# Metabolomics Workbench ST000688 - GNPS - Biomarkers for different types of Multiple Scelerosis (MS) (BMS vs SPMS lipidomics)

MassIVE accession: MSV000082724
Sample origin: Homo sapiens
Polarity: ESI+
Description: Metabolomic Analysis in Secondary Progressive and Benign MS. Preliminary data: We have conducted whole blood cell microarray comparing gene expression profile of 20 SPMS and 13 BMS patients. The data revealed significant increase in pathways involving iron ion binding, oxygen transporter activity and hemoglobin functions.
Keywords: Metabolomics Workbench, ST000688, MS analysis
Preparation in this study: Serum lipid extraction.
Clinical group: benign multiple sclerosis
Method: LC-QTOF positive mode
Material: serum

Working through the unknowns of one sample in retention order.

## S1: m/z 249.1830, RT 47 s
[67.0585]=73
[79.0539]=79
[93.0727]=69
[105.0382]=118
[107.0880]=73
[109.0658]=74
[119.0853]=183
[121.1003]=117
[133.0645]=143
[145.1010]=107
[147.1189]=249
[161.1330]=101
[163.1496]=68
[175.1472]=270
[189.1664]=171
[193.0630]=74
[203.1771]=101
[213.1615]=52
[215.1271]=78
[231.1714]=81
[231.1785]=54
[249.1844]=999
Best ion formula, uncertain: C16H25O2+.

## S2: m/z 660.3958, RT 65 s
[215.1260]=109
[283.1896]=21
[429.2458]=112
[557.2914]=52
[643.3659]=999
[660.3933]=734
[M+NH4]+ of C33H54O12; best candidate, uncertain: CC1(C)COC(=O)CCCCC(=O)OCC(C)(C)COC(=O)CCCCC(=O)OCC(C)(C)COC(=O)CCCCC(=O)OC1. (p = 0.55).
Peak formulas, by exact mass: 215.1260 C11H19O4+ | 429.2458 C22H37O8+ | 557.2914 C28H45O11+ loss of C5H13NO | 643.3659 C33H55O12+ loss of NH3 | 660.3933 precursor
Possible structures for C33H54O12 [M+NH4]+ (probability): CC1(C)COC(=O)CCCCC(=O)OCC(C)(C)COC(=O)CCCCC(=O)OCC(C)(C)COC(=O)CCCCC(=O)OC1, p=55% | CC1CCOC(=O)CCCCC(=O)OCC(C)(C)COC(=O)CCCCC(=O)OCC(C)(C)COC(=O)CCCCC(=O)OC1 (in silico), p=3% | something else, p=42%

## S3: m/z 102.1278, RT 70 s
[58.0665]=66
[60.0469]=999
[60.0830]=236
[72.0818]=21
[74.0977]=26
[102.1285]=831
Best ion formula, uncertain: C6H16N+.

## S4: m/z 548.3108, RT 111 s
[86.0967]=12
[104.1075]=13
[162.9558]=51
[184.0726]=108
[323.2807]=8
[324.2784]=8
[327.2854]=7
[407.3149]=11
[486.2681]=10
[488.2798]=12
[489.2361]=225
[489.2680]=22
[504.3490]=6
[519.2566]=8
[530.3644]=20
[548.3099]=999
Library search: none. No confident formula. Losses from the precursor: C3H9N to 489.2361. Low-mass fragments fit 104.1075 C5H14NO+, 86.0967 C5H12N+.

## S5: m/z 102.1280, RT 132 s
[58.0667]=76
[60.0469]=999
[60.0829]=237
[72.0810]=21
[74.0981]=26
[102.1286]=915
Best ion formula, uncertain: C6H16N+.

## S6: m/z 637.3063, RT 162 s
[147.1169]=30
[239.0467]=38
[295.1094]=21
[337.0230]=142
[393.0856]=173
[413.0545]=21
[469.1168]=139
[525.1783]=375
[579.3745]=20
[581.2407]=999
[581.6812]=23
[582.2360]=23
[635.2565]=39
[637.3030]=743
Best ion formula, uncertain: C33H51O8P2+. This ion alone may not settle the call. (p = 0.75).
Peak formulas, by exact mass: 393.0856 C15H23O8P2+ | 469.1168 C21H27O8P2+ loss of C12H24 | 525.1783 C25H35O8P2+ loss of C8H16 | 581.2407 C29H43O8P2+ loss of C4H8 | 637.3030 precursor

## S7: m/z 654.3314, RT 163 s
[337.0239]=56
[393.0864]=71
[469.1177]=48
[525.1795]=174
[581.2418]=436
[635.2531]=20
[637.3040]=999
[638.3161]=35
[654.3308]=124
[M+NH4]+ of C33H50O8P2; best candidate, uncertain: CC(C)(C)c1ccc(OP2(=O)OCC3(CO2)COP(=O)(Oc2ccc(C(C)(C)C)cc2C(C)(C)C)OC3)c(C(C)(C)C)c1. (p = 0.63).
Peak formulas, by exact mass: 393.0864 C15H23O8P2+ | 469.1177 C21H27O8P2+ loss of C12H27N | 525.1795 C25H35O8P2+ loss of C8H19N | 581.2418 C29H43O8P2+ loss of C4H11N | 637.3040 C33H51O8P2+ loss of NH3 | 654.3308 precursor
Possible structures for C33H50O8P2 [M+NH4]+ (probability): CC(C)(C)c1ccc(OP2(=O)OCC3(CO2)COP(=O)(Oc2ccc(C(C)(C)C)cc2C(C)(C)C)OC3)c(C(C)(C)C)c1, p=63% | something else, p=37%

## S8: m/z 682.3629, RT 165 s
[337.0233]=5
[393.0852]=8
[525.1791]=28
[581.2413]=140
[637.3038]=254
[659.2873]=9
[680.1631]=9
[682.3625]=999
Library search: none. Formula candidates: C31H56NO15+ (score 0.35, explains 86%). Losses from the precursor: C2H7N to 637.3038.

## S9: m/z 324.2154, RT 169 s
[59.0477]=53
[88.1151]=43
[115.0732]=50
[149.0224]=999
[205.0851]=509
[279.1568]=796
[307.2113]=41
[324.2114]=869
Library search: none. Formula candidates: C18H30NO4+ (score 0.37, explains 55%). Losses from the precursor: C2H7N to 279.1568.

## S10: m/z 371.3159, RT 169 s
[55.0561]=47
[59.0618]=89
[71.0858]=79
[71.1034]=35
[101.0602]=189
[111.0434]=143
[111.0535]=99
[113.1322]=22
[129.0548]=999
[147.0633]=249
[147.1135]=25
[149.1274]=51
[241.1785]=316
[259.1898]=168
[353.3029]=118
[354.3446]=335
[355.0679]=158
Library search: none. No confident formula. Low-mass fragments fit 149.1274 C6H17N2O2+, 129.0548 C6H9O3+, 101.0602 C5H9O2+, 71.0858 C5H11+.

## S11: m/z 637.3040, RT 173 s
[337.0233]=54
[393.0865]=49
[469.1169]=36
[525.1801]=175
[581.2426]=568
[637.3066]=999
Best ion formula, uncertain: C33H51O8P2+. This ion alone may not settle the call. (p = 0.56).
Peak formulas, by exact mass: 393.0865 C15H23O8P2+ | 469.1169 C21H27O8P2+ loss of C12H24 | 525.1801 C25H35O8P2+ loss of C8H16 | 581.2426 C29H43O8P2+ loss of C4H8 | 637.3066 precursor

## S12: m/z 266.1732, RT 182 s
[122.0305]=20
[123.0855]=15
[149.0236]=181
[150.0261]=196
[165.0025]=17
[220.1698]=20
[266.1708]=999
The ion is C13H25NNaO3+. This ion alone may not settle the call.

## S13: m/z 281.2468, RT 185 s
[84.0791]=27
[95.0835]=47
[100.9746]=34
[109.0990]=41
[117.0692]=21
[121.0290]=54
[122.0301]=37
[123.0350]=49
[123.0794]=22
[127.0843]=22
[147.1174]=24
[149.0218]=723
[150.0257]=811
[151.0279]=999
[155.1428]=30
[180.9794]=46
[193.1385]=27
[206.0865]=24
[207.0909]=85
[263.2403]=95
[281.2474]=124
Best ion formula, uncertain: C18H33O2+. A better scan would help confirm this. Much of the strong signal is not assigned to this ion.

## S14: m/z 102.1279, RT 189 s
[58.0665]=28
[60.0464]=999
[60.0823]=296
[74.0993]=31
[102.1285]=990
Best ion formula, uncertain: C6H16N+.

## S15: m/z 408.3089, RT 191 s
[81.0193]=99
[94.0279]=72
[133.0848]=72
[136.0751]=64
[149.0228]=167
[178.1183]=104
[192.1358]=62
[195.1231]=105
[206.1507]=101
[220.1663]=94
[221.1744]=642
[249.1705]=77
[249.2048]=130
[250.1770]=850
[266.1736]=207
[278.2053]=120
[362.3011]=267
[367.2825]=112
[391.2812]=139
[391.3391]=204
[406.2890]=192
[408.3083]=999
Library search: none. Formula candidates: C22H43NNaO4+ (score 0.09, explains 85%). Losses from the precursor: NH3 to 391.2812, CH2O2 to 362.3011.

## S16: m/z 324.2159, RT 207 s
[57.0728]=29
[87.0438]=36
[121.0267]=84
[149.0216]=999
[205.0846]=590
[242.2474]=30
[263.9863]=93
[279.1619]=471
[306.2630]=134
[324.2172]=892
Best ion formula, uncertain: C18H30NO4+. The call may need more than this one scan. Much of the strong signal is not assigned to this ion.

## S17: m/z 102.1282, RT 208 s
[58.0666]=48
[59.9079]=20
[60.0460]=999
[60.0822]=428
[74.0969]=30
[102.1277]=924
Best ion formula, uncertain: C6H16N+.

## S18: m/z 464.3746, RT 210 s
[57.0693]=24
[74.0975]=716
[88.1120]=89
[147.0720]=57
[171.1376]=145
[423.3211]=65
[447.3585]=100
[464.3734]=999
Best ion formula, uncertain: C28H50NO4+. A better scan would help confirm this.

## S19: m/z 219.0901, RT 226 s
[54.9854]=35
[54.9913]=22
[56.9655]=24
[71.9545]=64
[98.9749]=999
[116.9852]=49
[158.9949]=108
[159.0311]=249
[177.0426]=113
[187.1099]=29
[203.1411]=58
Reads as metal adduct ion. (p = 0.71)

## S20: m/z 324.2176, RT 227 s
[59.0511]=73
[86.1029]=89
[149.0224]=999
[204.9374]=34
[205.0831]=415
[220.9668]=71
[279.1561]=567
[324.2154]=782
Best ion formula, uncertain: C18H30NO4+. The call may need more than this one scan. (p = 0.63).
Peak formulas, by exact mass: 149.0224 C8H5O3+ loss of C10H25NO | 324.2154 precursor
Possible structures for C18H26O4 [M+NH4]+ (probability): Dipentyl phthalate, CCCCCOC(=O)c1ccccc1C(=O)OCCCCC, p=21% | something else, p=79%

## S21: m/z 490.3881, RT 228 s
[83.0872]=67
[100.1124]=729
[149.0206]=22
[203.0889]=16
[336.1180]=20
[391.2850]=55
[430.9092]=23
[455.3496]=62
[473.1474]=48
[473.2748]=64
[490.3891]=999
C30H52NO4+; most likely C30H51NO4 as [M+H]+. No structure assigned. (p = 0.86).
Peak formulas, by exact mass: 100.1124 C6H14N+ | 391.2850 C24H39O4+ loss of C6H13N | 455.3496 C30H47O3+ loss of H2O + NH3 | 490.3891 precursor

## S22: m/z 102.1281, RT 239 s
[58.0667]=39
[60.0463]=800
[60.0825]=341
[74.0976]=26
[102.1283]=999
Best ion formula, uncertain: C6H16N+.
